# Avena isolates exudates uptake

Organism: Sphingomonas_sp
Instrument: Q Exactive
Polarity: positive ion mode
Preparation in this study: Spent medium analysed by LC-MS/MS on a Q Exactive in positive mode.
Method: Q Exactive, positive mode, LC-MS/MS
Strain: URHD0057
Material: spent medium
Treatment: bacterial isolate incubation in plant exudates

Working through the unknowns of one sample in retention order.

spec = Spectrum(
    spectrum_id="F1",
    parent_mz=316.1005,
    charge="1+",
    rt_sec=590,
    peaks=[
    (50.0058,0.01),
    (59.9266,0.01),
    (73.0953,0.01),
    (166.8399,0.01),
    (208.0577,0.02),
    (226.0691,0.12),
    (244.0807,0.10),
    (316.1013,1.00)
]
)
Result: No confident match or formula.

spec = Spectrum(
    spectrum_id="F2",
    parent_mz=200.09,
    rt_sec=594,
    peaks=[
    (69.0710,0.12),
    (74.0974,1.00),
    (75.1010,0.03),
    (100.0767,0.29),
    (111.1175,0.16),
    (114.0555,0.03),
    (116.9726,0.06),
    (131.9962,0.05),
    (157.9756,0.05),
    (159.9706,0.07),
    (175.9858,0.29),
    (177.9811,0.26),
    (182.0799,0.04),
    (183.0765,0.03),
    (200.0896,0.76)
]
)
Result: Low-mass fragments fit 100.0767 C5H10NO+, 74.0974 C4H12N+.

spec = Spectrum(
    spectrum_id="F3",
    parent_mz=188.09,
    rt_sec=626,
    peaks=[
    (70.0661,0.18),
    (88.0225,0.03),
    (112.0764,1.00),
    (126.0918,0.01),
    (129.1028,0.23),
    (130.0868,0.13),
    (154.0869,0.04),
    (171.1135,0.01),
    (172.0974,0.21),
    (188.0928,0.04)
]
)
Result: Not annotated.

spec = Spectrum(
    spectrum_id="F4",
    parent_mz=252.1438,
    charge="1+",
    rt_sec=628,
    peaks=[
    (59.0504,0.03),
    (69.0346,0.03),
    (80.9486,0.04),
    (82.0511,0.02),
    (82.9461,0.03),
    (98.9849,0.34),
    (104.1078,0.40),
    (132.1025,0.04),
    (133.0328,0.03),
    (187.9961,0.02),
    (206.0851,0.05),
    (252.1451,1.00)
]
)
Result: Low-mass fragments fit 132.1025 C6H14NO2+, 104.1078 C5H14NO+. Commonly read as 104.1078 (choline), though other structures fit.

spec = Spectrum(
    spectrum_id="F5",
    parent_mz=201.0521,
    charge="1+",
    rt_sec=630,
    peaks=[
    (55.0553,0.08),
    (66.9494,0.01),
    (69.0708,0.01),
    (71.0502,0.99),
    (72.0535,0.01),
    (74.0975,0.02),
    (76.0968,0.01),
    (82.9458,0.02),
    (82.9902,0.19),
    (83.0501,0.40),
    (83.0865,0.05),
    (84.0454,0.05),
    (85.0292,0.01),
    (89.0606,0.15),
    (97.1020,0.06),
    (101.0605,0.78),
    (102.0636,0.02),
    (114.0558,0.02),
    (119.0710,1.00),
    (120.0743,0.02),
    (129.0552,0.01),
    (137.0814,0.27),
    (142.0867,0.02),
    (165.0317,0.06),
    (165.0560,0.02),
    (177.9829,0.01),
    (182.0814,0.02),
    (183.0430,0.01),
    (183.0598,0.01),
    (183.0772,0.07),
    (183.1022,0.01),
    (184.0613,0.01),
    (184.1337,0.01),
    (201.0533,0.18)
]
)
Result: Low-mass fragments fit 119.0710 C5H11O3+, 101.0605 C5H9O2+, 89.0606 C4H9O2+, 84.0454 C4H6NO+, 83.0501 C5H7O+. Commonly read as 89.0606 (polyethylene glycol unit), though other structures fit.

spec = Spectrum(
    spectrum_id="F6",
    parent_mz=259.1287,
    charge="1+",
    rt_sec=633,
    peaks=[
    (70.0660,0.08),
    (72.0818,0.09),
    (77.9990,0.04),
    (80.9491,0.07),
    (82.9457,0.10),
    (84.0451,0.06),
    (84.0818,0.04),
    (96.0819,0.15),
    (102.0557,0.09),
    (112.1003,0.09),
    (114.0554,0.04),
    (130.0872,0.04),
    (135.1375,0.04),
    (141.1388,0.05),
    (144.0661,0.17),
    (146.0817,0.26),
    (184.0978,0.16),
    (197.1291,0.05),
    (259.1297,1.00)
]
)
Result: Low-mass fragments fit 146.0817 C6H12NO3+, 144.0661 C6H10NO3+, 141.1388 C8H17N2+, 130.0872 C6H12NO2+, 114.0554 C5H8NO2+, 102.0557 C4H8NO2+, 84.0818 C5H10N+, 84.0451 C4H6NO+, 72.0818 C4H10N+, 70.0660 C4H8N+. Commonly read as 84.0818 (lysine or pipecolate immonium), 84.0451 (glutamate or glutamine fragment), 70.0660 (proline immonium), though other structures fit.

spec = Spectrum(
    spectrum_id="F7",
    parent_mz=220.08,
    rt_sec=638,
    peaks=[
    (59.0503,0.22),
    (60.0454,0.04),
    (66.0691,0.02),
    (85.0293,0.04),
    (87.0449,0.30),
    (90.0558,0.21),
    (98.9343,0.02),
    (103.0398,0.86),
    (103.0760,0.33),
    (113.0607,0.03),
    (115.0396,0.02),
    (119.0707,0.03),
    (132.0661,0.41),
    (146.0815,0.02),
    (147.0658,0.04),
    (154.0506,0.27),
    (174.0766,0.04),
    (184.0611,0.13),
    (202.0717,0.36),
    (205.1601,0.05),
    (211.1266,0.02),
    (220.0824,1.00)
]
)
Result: Low-mass fragments fit 90.0558 C3H8NO2+.

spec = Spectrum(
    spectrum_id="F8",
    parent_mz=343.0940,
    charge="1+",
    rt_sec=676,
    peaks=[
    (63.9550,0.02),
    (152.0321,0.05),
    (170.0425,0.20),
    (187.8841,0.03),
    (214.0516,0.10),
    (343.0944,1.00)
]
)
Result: No confident match or formula.

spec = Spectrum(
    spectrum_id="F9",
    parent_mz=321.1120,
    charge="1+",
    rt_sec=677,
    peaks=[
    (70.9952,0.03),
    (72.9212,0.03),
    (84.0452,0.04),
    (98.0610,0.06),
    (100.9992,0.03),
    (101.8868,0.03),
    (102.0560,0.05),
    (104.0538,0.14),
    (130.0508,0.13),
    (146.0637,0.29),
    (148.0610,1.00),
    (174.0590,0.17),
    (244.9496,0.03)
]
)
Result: Low-mass fragments fit 130.0508 C5H8NO3+, 98.0610 C5H8NO+.

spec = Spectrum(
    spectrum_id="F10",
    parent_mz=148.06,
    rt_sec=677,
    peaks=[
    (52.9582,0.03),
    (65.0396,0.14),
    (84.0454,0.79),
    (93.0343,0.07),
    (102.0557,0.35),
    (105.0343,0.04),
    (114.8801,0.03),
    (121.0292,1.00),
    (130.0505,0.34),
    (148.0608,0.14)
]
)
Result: Low-mass fragments fit 130.0505 C5H8NO3+, 102.0557 C4H8NO2+, 84.0454 C4H6NO+. Commonly read as 84.0454 (glutamate or glutamine fragment), though other structures fit.

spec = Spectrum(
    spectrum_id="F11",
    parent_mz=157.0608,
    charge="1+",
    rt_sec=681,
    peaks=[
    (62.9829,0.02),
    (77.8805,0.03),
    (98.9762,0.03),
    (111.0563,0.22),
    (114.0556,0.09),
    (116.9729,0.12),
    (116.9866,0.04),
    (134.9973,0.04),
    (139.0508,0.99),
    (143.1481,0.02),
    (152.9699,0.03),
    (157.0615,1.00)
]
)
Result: Low-mass fragments fit 139.0508 C6H7N2O2+, 114.0556 C5H8NO2+, 111.0563 C5H7N2O+.

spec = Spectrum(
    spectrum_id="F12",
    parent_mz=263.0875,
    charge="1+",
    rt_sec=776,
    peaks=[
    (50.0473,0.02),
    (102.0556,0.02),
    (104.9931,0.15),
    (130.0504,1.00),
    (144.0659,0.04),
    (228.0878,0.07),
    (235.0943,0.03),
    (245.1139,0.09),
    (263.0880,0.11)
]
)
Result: Low-mass fragments fit 130.0504 C5H8NO3+.

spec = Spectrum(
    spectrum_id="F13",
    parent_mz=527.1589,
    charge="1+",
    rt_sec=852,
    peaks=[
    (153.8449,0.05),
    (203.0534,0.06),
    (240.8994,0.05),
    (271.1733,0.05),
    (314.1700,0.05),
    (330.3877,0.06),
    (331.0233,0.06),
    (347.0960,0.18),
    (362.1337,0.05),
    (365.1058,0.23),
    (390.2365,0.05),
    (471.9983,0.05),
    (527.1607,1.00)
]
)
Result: No annotation.

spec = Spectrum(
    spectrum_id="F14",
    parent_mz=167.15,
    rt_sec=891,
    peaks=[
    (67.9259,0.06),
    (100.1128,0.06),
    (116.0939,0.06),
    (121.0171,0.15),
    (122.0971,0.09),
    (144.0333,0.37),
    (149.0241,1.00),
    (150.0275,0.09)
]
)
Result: Not annotated.

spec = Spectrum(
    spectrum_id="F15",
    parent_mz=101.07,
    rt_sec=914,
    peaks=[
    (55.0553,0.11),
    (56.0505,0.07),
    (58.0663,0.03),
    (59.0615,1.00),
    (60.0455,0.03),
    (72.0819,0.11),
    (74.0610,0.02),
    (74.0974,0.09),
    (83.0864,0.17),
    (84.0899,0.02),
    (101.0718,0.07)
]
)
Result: Unassigned.

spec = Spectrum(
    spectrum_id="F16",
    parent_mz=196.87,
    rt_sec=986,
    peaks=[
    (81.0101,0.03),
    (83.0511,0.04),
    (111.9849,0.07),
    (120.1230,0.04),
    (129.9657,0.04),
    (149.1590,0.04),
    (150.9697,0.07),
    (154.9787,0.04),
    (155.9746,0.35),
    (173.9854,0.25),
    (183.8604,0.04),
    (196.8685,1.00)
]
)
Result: Likely inorganic or metal-containing ion. Estimated probability 0.65.
